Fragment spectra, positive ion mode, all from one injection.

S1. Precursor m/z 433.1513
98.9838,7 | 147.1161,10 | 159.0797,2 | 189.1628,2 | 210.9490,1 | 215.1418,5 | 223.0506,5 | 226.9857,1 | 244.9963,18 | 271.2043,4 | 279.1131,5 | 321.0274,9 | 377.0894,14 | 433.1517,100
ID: Precursor loses C4H8 to 377.0894. Fragments with one fitting formula: 147.1161 C11H15+. Tentative formulas, best first: C24H27NaO4P+, score 0.14. Eluted at 17.4 min.

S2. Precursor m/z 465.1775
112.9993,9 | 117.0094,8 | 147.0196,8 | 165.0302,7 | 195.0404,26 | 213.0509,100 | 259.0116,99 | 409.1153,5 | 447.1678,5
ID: Tentative formulas, best first: C20H35O8P2+, score 0.63. If right, neutral C20H34O8P2, [M+H]+. Under C20H35O8P2+: fragment formulas: 447.1678 C20H33O7P2+, 409.1153 C16H27O8P2+, 259.0116 C6H13O7P2+, 195.0404 C6H12O5P+, 165.0302 C5H10O4P+, 147.0196 C5H8O3P+, 112.9993 CH6O4P+. Eluted at 17.2 min.

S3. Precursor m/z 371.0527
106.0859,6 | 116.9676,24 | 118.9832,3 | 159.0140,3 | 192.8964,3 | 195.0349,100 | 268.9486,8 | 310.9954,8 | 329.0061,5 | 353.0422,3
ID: Likely metal adduct ion. (p = 0.78). Eluted at 16.9 min.

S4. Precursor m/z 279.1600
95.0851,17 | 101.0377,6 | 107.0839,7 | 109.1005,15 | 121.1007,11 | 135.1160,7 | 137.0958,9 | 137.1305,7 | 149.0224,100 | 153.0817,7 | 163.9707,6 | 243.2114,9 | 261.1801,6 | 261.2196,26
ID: Fragments with one fitting formula: 137.0958 C9H13O+, 135.1160 C10H15+, 121.1007 C9H13+, 109.1005 C8H13+, 101.0377 C8H5+, 95.0851 C7H11+. Tentative formulas, best first: C13H27O4S+, score 0.38. Eluted at 17.4 min.

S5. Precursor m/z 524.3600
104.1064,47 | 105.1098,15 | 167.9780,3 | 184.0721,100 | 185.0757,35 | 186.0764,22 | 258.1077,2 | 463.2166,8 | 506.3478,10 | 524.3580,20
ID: Best ion formula, uncertain: C26H53NO7P+. The selected precursor is its M+2 isotope peak. (p = 0.59). Eluted at 17.1 min.

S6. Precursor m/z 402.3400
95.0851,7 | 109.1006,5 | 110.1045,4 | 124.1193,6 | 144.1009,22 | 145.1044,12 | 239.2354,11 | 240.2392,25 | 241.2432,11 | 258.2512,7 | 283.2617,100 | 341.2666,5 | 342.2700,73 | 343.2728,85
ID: Fragments with one fitting formula: 109.1006 C8H13+, 95.0851 C7H11+. Eluted at 16.7 min.

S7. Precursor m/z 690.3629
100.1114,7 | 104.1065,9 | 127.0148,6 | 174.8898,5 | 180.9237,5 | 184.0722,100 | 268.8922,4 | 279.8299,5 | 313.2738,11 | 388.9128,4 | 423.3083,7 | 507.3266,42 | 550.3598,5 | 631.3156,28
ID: Fragments with one fitting formula: 104.1065 C5H14NO+, 100.1114 C6H14N+. Eluted at 16.0 min.

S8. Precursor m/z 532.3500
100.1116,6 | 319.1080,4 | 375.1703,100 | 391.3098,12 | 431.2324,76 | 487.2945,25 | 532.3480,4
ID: Precursor loses C2H7N to 487.2945. Fragments with one fitting formula: 100.1116 C6H14N+. Tentative formulas, best first: C33H46N3O3+, score 0.35. Eluted at 16.9 min.

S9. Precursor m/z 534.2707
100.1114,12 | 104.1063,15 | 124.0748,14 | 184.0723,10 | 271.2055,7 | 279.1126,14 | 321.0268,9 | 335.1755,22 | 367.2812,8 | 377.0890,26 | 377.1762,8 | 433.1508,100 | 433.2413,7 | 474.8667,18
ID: Fragments with one fitting formula: 104.1063 C5H14NO+, 100.1114 C6H14N+. Eluted at 17.5 min.

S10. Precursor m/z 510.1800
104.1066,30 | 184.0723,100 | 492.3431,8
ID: Fragments with one fitting formula: 104.1066 C5H14NO+. Possible markers: 104.1066 (choline). Tentative formulas, best first: C20H32NO14+, score 0.34. Eluted at 17.8 min.

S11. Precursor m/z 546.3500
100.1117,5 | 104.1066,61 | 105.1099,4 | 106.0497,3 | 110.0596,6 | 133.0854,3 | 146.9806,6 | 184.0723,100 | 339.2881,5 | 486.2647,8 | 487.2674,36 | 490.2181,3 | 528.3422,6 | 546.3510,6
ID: A weak lead: LPC 20:3, C28H52NO7P, [M+H]+. (p = 0.68). Eluted at 16.8 min.
Peaks:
546.3510: precursor
528.3422: C28H51NO6P+ (loss of H2O)
339.2881: C21H39O3+
184.0723: C5H15NO4P+
110.0596: C6H8NO+
104.1066: C5H14NO+
100.1117: C6H14N+

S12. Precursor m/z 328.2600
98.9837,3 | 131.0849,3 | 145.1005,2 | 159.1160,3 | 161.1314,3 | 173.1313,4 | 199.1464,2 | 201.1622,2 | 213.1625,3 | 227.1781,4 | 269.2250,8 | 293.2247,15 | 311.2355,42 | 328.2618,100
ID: Best ion formula, uncertain: C22H34NO+. (p = 0.80). Eluted at 17.3 min.
Peaks:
328.2618: precursor
311.2355: C22H31O+ (loss of NH3)
293.2247: C22H29+ (loss of H2O + NH3)
269.2250: C20H29+ (loss of C2H5NO)
227.1781: C17H23+
213.1625: C16H21+
201.1622: C15H21+
199.1464: C15H19+
173.1313: C13H17+
161.1314: C12H17+
159.1160: C12H15+
145.1005: C11H13+
131.0849: C10H11+

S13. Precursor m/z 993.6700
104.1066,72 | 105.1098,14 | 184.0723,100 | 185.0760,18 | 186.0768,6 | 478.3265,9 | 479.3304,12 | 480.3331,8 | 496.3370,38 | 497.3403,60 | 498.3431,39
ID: Best ion formula, uncertain: C48H101N2O14P2+. The selected precursor is its M+2 isotope peak. (p = 0.81). Eluted at 15.9 min.

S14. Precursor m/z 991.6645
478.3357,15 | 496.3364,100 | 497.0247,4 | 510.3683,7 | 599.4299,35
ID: Best ion formula, uncertain: C48H101N2O14P2+. (p = 0.82). Eluted at 16.1 min.
Peaks:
599.4299: C29H65N2O6P2+
496.3364: C24H51NO7P+

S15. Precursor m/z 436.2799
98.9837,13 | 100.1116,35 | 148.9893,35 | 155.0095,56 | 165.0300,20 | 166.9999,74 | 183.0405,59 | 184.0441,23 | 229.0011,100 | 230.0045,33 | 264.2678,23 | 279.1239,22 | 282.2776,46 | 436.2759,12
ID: Fragments with one fitting formula: 100.1116 C6H14N+. Eluted at 16.6 min.

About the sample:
Species: Mus musculus
Instrument: LTQ Orbitrap Velos
Method: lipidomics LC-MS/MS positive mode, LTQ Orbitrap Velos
Material: lung
Time: 7 days
Study: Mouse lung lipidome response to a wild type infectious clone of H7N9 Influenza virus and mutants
Keywords: omics, lipidomics, H7N9
MassIVE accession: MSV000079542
